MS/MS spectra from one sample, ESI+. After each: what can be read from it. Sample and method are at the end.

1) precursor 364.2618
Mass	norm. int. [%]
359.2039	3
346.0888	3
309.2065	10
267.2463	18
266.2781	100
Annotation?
Ion formula probably C18H39NO4P+. RT = 20.1 min

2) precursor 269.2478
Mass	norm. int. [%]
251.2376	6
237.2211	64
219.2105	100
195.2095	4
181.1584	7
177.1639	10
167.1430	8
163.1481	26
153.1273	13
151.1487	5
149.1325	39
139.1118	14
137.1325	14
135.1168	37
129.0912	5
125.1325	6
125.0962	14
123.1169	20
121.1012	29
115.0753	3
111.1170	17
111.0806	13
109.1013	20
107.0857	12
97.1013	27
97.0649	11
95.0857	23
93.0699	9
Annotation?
A weak lead: FA 16:1 methyl ester, C17H32O2, [M+H]+. Estimated probability 0.55. RT = 20.2 min.
Annotated peaks: 251.2376: C17H31O+ loss of H2O; 237.2211: C16H29O+ loss of CH4O; 219.2105: C16H27+ loss of CH6O2; 181.1584: C12H21O+ loss of C5H12O; 167.1430: C11H19O+; 153.1273: C10H17O+; 151.1487: C11H19+; 139.1118: C9H15O+; 137.1325: C10H17+; 135.1168: C10H15+; 129.0912: C7H13O2+; 125.1325: C9H17+; 125.0962: C8H13O+; 123.1169: C9H15+; 121.1012: C9H13+; 111.1170: C8H15+; 111.0806: C7H11O+; 109.1013: C8H13+; 107.0857: C8H11+; 97.1013: C7H13+; 97.0649: C6H9O+; 95.0857: C7H11+; 93.0699: C7H9+

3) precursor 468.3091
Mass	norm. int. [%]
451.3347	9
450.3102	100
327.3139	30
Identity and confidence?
Ion formula probably C22H47NO7P+. Some main peaks are unassigned, so the spectrum may be mixed. RT = 20.2 min

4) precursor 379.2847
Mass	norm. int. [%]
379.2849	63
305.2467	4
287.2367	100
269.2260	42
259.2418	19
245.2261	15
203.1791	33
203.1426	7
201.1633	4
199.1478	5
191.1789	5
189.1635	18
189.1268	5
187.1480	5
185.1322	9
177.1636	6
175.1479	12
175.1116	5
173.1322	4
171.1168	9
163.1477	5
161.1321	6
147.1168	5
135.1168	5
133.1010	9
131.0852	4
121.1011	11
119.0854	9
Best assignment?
C23H39O4+; most likely C23H38O4 as [M+H]+. No structure assigned. Class: Glycerolipids. Estimated probability 1.00. RT = 20.3 min.
Annotated peaks: 379.2849: precursor; 305.2467: C20H33O2+ loss of C3H6O2; 287.2367: C20H31O+ loss of C3H8O3; 269.2260: C20H29+; 259.2418: C19H31+; 245.2261: C18H29+; 203.1791: C15H23+; 203.1426: C14H19O+; 201.1633: C15H21+; 199.1478: C15H19+; 191.1789: C14H23+; 189.1635: C14H21+; 189.1268: C13H17O+; 187.1480: C14H19+; 185.1322: C14H17+; 177.1636: C13H21+; 175.1479: C13H19+; 175.1116: C12H15O+; 173.1322: C13H17+; 171.1168: C13H15+; 163.1477: C12H19+; 161.1321: C12H17+; 147.1168: C11H15+; 135.1168: C10H15+; 133.1010: C10H13+; 131.0852: C10H11+; 121.1011: C9H13+; 119.0854: C9H11+

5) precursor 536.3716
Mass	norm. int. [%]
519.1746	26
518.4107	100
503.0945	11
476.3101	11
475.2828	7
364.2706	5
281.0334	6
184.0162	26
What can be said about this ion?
Composition C27H55NO7P+; not identified further. A better scan would help confirm this. Some main peaks are unassigned, so the spectrum may be mixed. RT = 20.4 min

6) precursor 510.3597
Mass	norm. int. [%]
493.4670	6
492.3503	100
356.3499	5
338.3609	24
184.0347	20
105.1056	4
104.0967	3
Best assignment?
Losses from the precursor: H2O to 492.3503. Candidate ion formulas, none certain: C29H52NO4S+ 0.25. RT = 20.4 min

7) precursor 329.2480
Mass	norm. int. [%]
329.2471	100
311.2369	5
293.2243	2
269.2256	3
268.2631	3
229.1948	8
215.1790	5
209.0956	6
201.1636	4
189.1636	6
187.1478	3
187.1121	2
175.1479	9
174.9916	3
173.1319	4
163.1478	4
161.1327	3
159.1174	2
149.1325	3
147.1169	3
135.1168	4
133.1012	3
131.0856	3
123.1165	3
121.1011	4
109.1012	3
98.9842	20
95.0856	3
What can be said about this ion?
Composition C22H33O2+; not identified further. Estimated probability 1.00. RT = 20.5 min.
Annotated peaks: 329.2471: precursor; 311.2369: C22H31O+ loss of H2O; 269.2256: C20H29+ loss of C2H4O2; 229.1948: C17H25+; 215.1790: C16H23+; 201.1636: C15H21+; 189.1636: C14H21+; 187.1478: C14H19+; 187.1121: C13H15O+; 175.1479: C13H19+; 173.1319: C13H17+; 163.1478: C12H19+; 161.1327: C12H17+; 159.1174: C12H15+; 149.1325: C11H17+; 147.1169: C11H15+; 135.1168: C10H15+; 133.1012: C10H13+; 131.0856: C10H11+; 123.1165: C9H15+; 121.1011: C9H13+; 109.1012: C8H13+; 95.0856: C7H11+

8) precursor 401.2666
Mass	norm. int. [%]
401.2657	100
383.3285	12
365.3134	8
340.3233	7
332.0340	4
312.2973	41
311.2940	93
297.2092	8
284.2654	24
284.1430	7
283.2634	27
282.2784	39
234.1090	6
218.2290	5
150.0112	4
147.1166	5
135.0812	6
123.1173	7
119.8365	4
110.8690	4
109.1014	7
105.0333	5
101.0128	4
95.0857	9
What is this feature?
Composition C23H38NaO4+; not identified further. Another ion of the same compound would help confirm this. RT = 20.6 min

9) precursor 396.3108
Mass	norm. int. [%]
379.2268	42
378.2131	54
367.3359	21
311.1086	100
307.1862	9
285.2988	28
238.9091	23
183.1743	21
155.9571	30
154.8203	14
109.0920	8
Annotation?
Ion formula probably C23H42NO4+. RT = 20.6 min

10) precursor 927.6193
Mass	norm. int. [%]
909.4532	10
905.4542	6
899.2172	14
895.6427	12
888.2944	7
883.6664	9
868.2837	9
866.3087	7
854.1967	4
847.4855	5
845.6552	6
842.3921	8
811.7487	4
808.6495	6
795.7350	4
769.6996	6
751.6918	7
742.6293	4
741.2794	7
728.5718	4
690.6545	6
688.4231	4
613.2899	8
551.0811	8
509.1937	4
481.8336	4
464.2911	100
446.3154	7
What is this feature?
Likely the lipid LPE O-18:2 (C23H46NO6P, [2M+H]+). Another ion of the same compound would help confirm this. Estimated probability 0.79. RT = 20.8 min.
Annotated peaks: 613.2899: C27H51O11P2+; 446.3154: C20H50NO5P2+

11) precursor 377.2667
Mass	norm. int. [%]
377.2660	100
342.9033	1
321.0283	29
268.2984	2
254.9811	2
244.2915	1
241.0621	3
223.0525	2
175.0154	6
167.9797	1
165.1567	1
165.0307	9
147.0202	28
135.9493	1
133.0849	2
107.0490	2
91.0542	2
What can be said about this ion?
Composition C21H38NaO4+; not identified further. Another ion of the same compound would help confirm this. RT = 20.9 min

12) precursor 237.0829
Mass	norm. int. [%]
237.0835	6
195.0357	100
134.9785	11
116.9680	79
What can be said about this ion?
Probably not a sample metabolite as such: calcium adduct ion, CaC8H21O3S+. Estimated probability 0.93. RT = 21.0 min

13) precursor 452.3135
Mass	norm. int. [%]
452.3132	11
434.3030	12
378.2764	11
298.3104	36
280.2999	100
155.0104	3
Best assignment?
A weak lead: LPE O-17:1, C22H46NO6P, [M+H]+. Estimated probability 0.64. RT = 21.6 min.
Annotated peaks: 452.3132: precursor; 434.3030: C22H45NO5P+ loss of H2O; 378.2764: C19H41NO4P+ loss of C3H6O2; 298.3104: C19H40NO+; 280.2999: C19H38N+

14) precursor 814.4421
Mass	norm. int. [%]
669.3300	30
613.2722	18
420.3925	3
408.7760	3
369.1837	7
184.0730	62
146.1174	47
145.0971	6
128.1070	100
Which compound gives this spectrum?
By mass alone: 146.1174 C7H16NO2+, 145.0971 C6H13N2O2+, 128.1070 C7H14NO+. RT = 22.0 min

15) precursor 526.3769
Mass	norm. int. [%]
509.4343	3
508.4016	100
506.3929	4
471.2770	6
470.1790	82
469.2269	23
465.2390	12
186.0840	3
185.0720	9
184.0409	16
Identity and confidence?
Ion formula probably C26H55NO7P+. The selected precursor is its M+2 isotope peak. RT = 22.3 min

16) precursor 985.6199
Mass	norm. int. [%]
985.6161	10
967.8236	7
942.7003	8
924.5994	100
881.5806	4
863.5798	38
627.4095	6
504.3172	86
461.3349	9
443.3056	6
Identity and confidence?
Ion formula probably C46H96N2NaO14P2+. Another ion of the same compound would help confirm this. RT = 22.6 min

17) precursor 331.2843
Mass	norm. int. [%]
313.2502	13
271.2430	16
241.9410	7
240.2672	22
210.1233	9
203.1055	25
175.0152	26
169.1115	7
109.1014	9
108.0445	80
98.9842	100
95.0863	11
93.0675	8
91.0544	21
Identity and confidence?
Ion formula probably C19H39O4+. A better scan would help confirm this. RT = 22.8 min

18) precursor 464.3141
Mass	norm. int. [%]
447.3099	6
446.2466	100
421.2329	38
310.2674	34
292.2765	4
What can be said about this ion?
Composition C23H47NO6P+; not identified further. A better scan would help confirm this. Some main peaks are unassigned, so the spectrum may be mixed. RT = 22.9 min

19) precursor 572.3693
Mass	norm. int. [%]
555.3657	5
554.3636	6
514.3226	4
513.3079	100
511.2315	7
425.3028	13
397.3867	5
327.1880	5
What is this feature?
Composition C28H56NNaO7P+; not identified further. A better scan would help confirm this. Some main peaks are unassigned, so the spectrum may be mixed. RT = 23.1 min

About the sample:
Organism: Homo sapiens
Acquired on: LTQ Orbitrap Velos
Study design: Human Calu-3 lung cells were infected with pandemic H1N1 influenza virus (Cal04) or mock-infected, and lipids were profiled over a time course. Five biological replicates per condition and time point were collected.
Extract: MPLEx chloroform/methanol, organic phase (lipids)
Strain: Calu-3
Treatment: mock infection
Time: 36 h
Material: cultured lung cells, lipid extract
Method: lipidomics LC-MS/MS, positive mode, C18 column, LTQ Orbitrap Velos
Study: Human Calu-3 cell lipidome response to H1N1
Tags: omics, lipidomics, H7N9
